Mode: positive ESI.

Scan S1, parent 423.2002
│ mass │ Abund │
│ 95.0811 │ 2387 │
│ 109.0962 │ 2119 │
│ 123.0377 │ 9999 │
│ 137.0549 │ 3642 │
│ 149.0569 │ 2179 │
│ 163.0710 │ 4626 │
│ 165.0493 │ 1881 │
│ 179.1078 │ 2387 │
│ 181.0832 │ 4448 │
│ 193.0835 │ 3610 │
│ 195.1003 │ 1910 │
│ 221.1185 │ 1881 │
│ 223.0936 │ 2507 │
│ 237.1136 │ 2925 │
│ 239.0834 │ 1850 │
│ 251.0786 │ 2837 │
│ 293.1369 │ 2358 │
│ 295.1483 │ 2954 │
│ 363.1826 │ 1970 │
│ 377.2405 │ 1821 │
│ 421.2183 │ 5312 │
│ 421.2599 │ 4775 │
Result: Tentative composition C22H31O8+. Much of the strong signal is not assigned to this ion. Observed at 677 s.

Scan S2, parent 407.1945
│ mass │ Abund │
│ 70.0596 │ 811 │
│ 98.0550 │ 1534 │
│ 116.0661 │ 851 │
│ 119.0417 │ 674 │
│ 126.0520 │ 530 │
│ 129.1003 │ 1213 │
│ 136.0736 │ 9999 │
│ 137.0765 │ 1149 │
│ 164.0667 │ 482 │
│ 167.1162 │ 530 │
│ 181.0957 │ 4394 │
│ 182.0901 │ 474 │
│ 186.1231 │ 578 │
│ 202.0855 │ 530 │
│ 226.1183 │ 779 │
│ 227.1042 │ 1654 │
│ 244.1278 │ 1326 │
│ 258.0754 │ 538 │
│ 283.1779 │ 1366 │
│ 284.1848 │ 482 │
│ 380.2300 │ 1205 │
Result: [M+H]+ of C19H26N4O6; a weak lead is Tyr-Gln-Pro, NC(=O)CCC(NC(=O)C(N)Cc1ccc(O)cc1)C(=O)N1CCCC1C(=O)O or something close to it. Class: Carboxylic acids and derivatives. Confidence 0.54. Observed at 92 s.
Structure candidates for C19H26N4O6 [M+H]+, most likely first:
- Tyr-Gln-Pro, NC(=O)CCC(NC(=O)C(N)Cc1ccc(O)cc1)C(=O)N1CCCC1C(=O)O 0.54
- none of these 0.46
Peak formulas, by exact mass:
- 164.0667 C4H10N3O4+
- 167.1162 C9H15N2O+
- 181.0957 C9H13N2O2+
- 186.1231 C8H16N3O2+
- 202.0855 C12H12NO2+
- 226.1183 C10H16N3O3+
- 244.1278 C10H18N3O4+
- 258.0754 C14H12NO4+

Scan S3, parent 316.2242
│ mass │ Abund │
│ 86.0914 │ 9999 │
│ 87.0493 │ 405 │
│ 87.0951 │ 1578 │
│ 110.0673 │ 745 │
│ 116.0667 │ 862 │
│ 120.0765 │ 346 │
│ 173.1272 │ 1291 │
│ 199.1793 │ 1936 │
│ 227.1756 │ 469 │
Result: The ion is C15H30N3O4+. A better scan would help confirm this. Much of the strong signal is not assigned to this ion. Observed at 182 s.

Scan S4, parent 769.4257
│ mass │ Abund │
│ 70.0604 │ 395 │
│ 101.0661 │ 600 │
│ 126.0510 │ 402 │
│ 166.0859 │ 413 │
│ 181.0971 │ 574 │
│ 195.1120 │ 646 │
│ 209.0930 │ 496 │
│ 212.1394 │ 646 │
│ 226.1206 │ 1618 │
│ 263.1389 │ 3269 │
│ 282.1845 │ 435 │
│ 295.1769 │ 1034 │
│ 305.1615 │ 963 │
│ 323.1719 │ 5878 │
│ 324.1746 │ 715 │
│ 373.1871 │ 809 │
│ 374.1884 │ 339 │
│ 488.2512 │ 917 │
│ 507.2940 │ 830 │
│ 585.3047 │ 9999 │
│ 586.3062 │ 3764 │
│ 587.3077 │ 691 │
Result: Ion C38H57N8O9+, likely [M+H]+ of C38H56N8O9; structure open. A better scan would help confirm this. Confidence 0.74. Observed at 248 s.
Structure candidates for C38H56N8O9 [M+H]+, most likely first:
- CCC(C)C(N)C(=O)NC(C)C(=O)N1CCCC1C(=O)N1CCCC1C(=O)NC(CCC(N)=O)C(=O)N1CCCC1C(=O)NC(Cc1ccccc1)C(=O)O (in silico) 0.10
- none of these 0.90
Peak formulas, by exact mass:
- 166.0859 C9H12NO2+
- 181.0971 C9H13N2O2+
- 195.1120 C10H15N2O2+
- 209.0930 C10H13N2O3+
- 212.1394 C10H18N3O2+
- 263.1389 C14H19N2O3+
- 282.1845 C19H24NO+

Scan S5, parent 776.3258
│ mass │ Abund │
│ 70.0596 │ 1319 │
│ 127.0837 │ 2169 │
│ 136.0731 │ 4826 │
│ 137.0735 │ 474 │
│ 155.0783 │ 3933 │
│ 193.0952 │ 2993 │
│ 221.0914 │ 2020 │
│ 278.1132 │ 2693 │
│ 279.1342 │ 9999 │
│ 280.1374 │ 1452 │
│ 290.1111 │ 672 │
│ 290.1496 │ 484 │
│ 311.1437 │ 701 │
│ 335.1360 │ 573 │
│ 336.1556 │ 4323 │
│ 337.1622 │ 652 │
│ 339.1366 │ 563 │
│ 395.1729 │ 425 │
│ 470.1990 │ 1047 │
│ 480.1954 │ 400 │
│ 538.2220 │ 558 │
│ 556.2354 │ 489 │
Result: Ion C38H46N7O11+, likely [M+H]+ of C38H45N7O11; structure open. Confidence 0.79. Observed at 218 s.
Structure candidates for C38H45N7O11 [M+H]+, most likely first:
- NCC(=O)NC(Cc1ccc(O)cc1)C(=O)NCC(=O)NC(Cc1ccc(O)cc1)C(=O)NCC(=O)N1CCCC1C(=O)NC(Cc1ccc(O)cc1)C(=O)O (in silico) 0.08
- NC(Cc1ccc(O)cc1)C(=O)NCC(=O)NCC(=O)NC(Cc1ccc(O)cc1)C(=O)NCC(=O)N1CCCC1C(=O)NC(Cc1ccc(O)cc1)C(=O)O (in silico) 0.06
- none of these 0.86
Peak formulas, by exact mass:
- 221.0914 C11H13N2O3+
- 290.1496 C15H20N3O3+

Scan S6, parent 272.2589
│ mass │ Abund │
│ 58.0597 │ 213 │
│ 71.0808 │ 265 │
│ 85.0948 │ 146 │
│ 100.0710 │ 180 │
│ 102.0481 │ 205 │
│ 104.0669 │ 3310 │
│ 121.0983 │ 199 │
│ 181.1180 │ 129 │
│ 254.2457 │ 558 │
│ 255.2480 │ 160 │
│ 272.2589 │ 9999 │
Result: Ion C16H34NO2+, likely [M+H]+ of C16H33NO2; structure open. Observed at 387 s.

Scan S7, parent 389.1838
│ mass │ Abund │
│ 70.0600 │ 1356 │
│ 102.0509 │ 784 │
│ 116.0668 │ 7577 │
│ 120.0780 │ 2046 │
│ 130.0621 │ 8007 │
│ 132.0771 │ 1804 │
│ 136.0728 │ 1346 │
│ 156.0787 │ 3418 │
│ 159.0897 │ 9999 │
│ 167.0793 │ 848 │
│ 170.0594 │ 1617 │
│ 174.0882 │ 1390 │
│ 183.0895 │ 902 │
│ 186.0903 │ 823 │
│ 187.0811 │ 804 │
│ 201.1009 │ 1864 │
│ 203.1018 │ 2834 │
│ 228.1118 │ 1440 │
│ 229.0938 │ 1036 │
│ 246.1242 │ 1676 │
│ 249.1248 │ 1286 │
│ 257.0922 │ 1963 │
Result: Likely NC(Cc1c[nH]c2ccccc12)C(=O)NC(CO)C(=O)N1CCCC1C(=O)O or a close isomer (C19H24N4O5, [M+H]+). Class: Carboxylic acids and derivatives. Confidence 0.77. Observed at 199 s.
Structure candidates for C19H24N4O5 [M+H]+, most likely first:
- NC(Cc1c[nH]c2ccccc12)C(=O)NC(CO)C(=O)N1CCCC1C(=O)O 0.77
- none of these 0.23
Peak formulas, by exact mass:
- 132.0771 C4H10N3O2+
- 170.0594 C11H8NO+
- 183.0895 C12H11N2+
- 186.0903 C12H12NO+
- 187.0811 C6H11N4O3+
- 201.1009 C12H13N2O+
- 203.1018 C8H15N2O4+
- 228.1118 C13H14N3O+
- 246.1242 C13H16N3O2+
- 257.0922 C14H13N2O3+

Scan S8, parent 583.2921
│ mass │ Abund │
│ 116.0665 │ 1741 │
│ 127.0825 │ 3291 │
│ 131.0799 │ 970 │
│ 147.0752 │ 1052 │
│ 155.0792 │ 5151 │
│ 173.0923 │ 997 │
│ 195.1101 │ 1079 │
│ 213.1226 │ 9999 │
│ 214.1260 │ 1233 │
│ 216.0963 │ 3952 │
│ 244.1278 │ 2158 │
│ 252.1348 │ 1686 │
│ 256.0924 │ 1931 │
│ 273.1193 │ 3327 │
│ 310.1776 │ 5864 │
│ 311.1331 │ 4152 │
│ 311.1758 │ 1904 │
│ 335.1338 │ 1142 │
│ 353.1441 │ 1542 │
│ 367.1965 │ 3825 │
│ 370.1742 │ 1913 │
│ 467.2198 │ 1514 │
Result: Ion C25H40N7O9+, likely [M+H]+ of C25H39N7O9; structure open. The selected precursor is its M+1 isotope peak. Confidence 0.84. Observed at 89 s.

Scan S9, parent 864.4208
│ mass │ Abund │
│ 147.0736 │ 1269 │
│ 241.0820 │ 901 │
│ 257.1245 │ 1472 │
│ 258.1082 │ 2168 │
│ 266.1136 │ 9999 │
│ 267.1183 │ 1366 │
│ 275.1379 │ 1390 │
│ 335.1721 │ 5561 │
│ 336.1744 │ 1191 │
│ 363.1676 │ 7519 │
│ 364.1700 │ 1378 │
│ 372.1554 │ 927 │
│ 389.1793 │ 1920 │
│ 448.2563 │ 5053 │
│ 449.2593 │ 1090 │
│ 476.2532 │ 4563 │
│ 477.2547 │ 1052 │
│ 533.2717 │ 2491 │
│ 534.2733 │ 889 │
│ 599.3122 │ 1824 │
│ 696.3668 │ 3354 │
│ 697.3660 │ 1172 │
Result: Tentative composition C37H58N11O13+. Confidence 0.58. Observed at 201 s.
Structure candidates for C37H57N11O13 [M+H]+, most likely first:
- CCC(C)C(NC(=O)C1CCCN1C(=O)C1CCCN1C(=O)CNC(=O)C1CCC(=O)N1)C(=O)NCC(=O)NCC(=O)NC(CCC(N)=O)C(=O)NC(CCC(N)=O)C(=O)O (in silico) 0.07
- CC(C)CC(NC(=O)C1CCCN1C(=O)C1CCCN1C(=O)CNC(=O)C1CCC(=O)N1)C(=O)NCC(=O)NCC(=O)NC(CCC(N)=O)C(=O)NC(CCC(N)=O)C(=O)O (in silico) 0.03
- none of these 0.90

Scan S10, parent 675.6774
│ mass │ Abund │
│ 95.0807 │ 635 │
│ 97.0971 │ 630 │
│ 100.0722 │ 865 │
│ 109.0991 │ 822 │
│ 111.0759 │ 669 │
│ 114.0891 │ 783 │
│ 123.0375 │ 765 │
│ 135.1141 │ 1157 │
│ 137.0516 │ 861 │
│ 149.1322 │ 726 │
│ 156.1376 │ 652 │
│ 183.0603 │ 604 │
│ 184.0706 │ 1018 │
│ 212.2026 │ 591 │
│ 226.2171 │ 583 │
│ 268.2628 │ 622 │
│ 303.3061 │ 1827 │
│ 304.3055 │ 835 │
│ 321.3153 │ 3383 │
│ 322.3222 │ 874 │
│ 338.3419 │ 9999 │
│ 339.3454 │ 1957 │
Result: Tentatively the lipid FA 22:1 amide (C22H43NO, [2M+H]+). This ion alone may not settle the call. Confidence 0.55. Observed at 660 s.
Peak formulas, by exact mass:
- 149.1322 C11H17+
- 156.1376 C9H18NO+
- 226.2171 C14H28NO+
- 268.2628 C17H34NO+
- 303.3061 C22H39+
- 321.3153 C22H41O+
- 338.3419 C22H44NO+

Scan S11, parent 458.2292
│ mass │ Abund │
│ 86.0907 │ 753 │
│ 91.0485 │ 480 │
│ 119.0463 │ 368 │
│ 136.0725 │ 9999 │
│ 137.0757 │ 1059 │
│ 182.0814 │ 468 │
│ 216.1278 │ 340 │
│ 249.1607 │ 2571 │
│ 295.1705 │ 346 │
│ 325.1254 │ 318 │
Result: Ion C24H32N3O6+, likely [M+H]+ of C24H31N3O6; structure open. Class: Polypeptides. A better scan would help confirm this. Confidence 0.90. Observed at 212 s.
Structure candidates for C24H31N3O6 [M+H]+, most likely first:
- Tyr-Leu-Tyr, CC(C)CC(NC(=O)C(N)Cc1ccc(O)cc1)C(=O)NC(Cc1ccc(O)cc1)C(=O)O 0.30
- none of these 0.70
Peak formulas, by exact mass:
- 91.0485 C2H7N2O2+
- 182.0814 C9H12NO3+
- 249.1607 C14H21N2O2+

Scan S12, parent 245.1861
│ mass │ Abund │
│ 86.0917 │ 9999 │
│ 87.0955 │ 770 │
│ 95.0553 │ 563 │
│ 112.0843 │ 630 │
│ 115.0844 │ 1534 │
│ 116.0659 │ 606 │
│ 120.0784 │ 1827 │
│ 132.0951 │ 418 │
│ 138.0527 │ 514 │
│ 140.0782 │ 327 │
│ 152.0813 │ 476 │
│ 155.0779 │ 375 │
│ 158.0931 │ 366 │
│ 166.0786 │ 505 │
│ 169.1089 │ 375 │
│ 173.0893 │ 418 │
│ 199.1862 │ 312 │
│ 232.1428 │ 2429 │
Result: Ion C12H25N2O3+, likely [M+H]+ of C12H24N2O3; structure open. Much of the strong signal is not assigned to this ion. Observed at 185 s.

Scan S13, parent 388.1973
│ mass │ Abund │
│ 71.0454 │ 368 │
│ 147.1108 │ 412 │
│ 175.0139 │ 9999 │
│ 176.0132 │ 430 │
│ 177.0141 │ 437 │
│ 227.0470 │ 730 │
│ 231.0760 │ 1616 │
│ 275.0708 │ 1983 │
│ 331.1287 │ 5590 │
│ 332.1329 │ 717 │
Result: No formula scored well. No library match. Observed at 406 s.

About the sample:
Organism: Homo sapiens
MS platform: maXis
Study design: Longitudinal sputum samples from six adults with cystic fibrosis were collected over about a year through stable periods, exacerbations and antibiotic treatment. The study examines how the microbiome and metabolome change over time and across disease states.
Clinical group: cystic fibrosis
Method: Bruker maXis Impact II, C18 reversed-phase LC-MS/MS
Extract: ethyl acetate and methanol
Material: sputum
Project: Longitudinal CF Sputum Samples
